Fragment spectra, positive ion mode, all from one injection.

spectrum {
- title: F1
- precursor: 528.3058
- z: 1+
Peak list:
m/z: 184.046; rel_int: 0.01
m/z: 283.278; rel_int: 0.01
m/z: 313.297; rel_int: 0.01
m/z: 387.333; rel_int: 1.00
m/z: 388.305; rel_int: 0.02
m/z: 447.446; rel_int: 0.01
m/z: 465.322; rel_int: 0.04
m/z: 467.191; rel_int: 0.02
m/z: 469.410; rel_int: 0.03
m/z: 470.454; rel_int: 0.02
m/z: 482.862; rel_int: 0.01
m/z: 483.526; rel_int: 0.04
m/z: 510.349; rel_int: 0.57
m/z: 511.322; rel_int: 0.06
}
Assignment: Ion formula C27H47NO7P+; adduct and structure open. This scan alone may not settle the call. RT 15.5 min.

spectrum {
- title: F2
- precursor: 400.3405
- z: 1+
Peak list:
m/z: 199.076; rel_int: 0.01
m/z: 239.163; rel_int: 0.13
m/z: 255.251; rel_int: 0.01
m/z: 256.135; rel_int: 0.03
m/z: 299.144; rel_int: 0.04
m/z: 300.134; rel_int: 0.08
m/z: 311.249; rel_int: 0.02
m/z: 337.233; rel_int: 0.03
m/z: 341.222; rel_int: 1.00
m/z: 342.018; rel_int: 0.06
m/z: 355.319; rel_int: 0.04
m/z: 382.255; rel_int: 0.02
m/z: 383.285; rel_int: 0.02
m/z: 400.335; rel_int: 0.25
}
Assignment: Ion formula C23H46NO4+; adduct and structure open. This scan alone may not settle the call. Much of the strong signal is not assigned to this ion. RT 16.1 min.

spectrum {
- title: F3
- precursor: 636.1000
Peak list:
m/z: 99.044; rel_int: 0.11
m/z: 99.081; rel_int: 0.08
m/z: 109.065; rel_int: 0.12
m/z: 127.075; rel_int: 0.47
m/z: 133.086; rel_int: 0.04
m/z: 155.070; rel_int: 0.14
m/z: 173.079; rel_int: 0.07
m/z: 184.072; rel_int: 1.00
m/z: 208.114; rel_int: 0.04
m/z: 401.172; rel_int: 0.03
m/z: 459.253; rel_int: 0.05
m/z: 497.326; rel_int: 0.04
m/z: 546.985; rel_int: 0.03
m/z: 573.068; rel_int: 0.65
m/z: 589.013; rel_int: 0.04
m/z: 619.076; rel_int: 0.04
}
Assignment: By mass alone: 155.070 C8H11O3+, 127.075 C7H11O2+, 109.065 C7H9O+, 99.081 C6H11O+, 99.044 C5H7O2+. Candidate ion formulas, none certain: C23H26NO20+, score 0.46. RT 15.6 min.

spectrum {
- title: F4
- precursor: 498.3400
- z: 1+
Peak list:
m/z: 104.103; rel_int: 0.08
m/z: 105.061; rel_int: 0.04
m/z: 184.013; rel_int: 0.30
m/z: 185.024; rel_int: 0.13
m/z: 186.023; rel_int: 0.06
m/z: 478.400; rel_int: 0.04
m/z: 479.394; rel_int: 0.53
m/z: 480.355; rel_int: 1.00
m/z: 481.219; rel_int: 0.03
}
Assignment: Ion formula probably C27H48NO7+. This scan alone may not settle the call. Much of the strong signal is not assigned to this ion. RT 15.8 min.

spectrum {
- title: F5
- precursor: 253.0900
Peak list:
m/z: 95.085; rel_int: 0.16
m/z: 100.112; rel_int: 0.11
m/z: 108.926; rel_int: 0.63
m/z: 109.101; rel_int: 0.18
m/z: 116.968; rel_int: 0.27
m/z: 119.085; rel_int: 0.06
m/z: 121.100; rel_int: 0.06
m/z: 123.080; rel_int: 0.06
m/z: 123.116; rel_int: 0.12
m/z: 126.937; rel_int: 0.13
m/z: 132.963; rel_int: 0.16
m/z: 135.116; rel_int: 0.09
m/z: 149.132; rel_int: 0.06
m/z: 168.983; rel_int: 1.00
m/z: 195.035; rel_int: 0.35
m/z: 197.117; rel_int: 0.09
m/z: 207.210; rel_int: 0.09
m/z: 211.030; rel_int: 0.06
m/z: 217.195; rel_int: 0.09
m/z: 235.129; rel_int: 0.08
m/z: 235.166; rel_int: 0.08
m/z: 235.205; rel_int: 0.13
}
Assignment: By mass alone: 149.132 C11H17+, 135.116 C10H15+, 123.116 C9H15+, 121.100 C9H13+, 119.085 C9H11+, 109.101 C8H13+, 95.085 C7H11+. RT 15.4 min.

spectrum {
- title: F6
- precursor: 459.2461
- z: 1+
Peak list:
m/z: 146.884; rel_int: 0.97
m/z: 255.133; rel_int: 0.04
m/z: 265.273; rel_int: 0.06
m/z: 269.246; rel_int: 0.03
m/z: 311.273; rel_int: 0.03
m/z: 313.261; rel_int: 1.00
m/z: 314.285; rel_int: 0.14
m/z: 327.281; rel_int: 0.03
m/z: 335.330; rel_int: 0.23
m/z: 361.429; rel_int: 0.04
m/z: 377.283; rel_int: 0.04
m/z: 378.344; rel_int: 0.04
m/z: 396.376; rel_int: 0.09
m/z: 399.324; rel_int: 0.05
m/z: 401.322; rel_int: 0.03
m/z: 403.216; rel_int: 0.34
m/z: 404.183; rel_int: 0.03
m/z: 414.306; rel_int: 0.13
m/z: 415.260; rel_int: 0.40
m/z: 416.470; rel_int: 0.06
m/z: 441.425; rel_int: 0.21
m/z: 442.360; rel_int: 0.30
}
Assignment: Ion formula probably C21H41NaO7P+. This scan alone may not settle the call. RT 16.0 min.

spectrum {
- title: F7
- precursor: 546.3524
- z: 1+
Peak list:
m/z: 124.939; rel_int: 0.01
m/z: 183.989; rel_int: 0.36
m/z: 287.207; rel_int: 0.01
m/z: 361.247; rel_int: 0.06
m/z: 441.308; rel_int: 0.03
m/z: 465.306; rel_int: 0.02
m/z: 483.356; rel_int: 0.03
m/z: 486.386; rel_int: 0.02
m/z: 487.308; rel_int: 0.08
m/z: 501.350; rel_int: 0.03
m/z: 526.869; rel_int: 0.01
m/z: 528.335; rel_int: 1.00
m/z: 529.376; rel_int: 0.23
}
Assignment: Ion formula C28H53NO7P+; adduct and structure open. This scan alone may not settle the call. RT 15.9 min.

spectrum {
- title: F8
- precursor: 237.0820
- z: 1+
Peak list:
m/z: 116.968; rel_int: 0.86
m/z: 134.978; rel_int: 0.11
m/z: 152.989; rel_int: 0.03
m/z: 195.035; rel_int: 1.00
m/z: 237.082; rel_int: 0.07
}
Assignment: Probably not a sample metabolite as such: calcium adduct ion, CaC8H21O3S+. RT 15.7 min.

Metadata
Species: Mus musculus
Acquired on: LTQ Orbitrap Velos
Run details: material: lung; time: 4 days; method: lipidomics LC-MS/MS positive mode, LTQ Orbitrap Velos
Project: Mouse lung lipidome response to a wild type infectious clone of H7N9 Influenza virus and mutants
